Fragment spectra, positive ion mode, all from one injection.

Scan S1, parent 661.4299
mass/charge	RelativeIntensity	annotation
55.055	11	C4H7+
67.055	23	C5H7+
69.071	24	C5H9+
71.050	19	C4H7O+
79.055	35	C6H7+
81.070	47	C6H9+
91.055	31	C7H7+
93.070	29	C7H9+
95.050	11	C6H7O+
95.086	20	C7H11+
105.070	24	C8H9+
107.086	23	C8H11+
109.065	14	C7H9O+
111.044	16	C6H7O2+
119.086	21	C9H11+
123.081	18	C8H11O+
131.085	14	C10H11+
133.101	14	C10H13+
137.096	16	C9H13O+
143.070	14	C7H11O3+
147.081	11	C10H11O+
161.096	12	C11H13O+
199.096	12	C10H15O4+
199.148	12	C15H19+
217.158	23	C15H21O+
245.154	43	C16H21O2+
263.164	10	C16H23O3+
275.200	45
349.236	33
369.227	12	C20H33O6+
593.383	24	C37H53O6+
611.394	82	C37H55O7+
612.395	18
643.419	100
644.424	22
661.430	50	C38H61O9+ (precursor)
Assignment: Ion formula C38H61O9+; adduct and structure open. Confidence 0.93. Eluted at 9.9 min.
Ranked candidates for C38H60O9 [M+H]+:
  Saccharolidin A, CCCCCC1OCOC2(C)C=C(C)C=CC(=O)OC(C(C)C(O)C(C)C(=O)C=CC(C)C(C)O)C(OC)C=CC=C(C)CC1C2O (0.11)
  other (0.89)

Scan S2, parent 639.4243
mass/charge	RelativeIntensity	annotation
55.019	7	C3H3O+
55.055	10	C4H7+
67.055	18	C5H7+
69.071	8	C5H9+
79.055	19	C6H7+
81.034	4	C5H5O+
81.070	30	C6H9+
83.050	4	C5H7O+
91.055	18	C7H7+
93.070	18	C7H9+
95.050	12	C6H7O+
95.086	8	C7H11+
105.070	16	C8H9+
107.050	11	C7H7O+
107.086	9	C8H11+
109.065	9	C7H9O+
117.070	5	C9H9+
119.086	14	C9H11+
121.066	9	C8H9O+
121.102	4	C9H13+
131.086	4	C10H11+
133.065	4	C9H9O+
133.102	10	C10H13+
135.081	3	C9H11O+
145.102	8	C11H13+
147.081	7	C10H11O+
147.117	4	C11H15+
161.097	12	C11H13O+
163.113	9	C11H15O+
245.191	5	C17H25O+
273.185	29	C18H25O2+
275.200	26
347.221	4	C21H31O4+
349.239	10	C21H33O4+
621.411	21
639.425	100	C39H59O7+ (precursor)
Assignment: Ion formula probably C39H59O7+. Confidence 0.50. Eluted at 9.8 min.

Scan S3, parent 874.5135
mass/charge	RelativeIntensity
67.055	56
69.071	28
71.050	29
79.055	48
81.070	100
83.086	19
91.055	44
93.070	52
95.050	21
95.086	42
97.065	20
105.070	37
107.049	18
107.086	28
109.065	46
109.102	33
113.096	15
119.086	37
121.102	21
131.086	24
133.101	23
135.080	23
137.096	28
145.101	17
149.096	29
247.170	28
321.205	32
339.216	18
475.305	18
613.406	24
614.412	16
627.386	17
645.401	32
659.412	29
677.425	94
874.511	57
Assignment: Fragments with one fitting formula: 149.096 C10H13O+, 145.101 C11H13+, 137.096 C9H13O+, 135.080 C9H11O+, 133.101 C10H13+, 131.086 C10H11+, 121.102 C9H13+, 119.086 C9H11+, 113.096 C7H13O+, 109.102 C8H13+, 109.065 C7H9O+, 107.086 C8H11+, 107.049 C7H7O+, 105.070 C8H9+, 97.065 C6H9O+, 95.086 C7H11+, 95.050 C6H7O+, 93.070 C7H9+, 91.055 C7H7+, 83.086 C6H11+, 81.070 C6H9+, 79.055 C6H7+, 69.071 C5H9+, 67.055 C5H7+. Commonly read as 91.055 (benzyl or tropylium), though other structures fit. Eluted at 9.7 min.

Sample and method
This injection: run type: pooled QC
Dataset: MetaboLights MTBLS1550 - GNPS Metabolomics analysis identifies metabolites associated with systemic acquired resistance in Arabidopsis
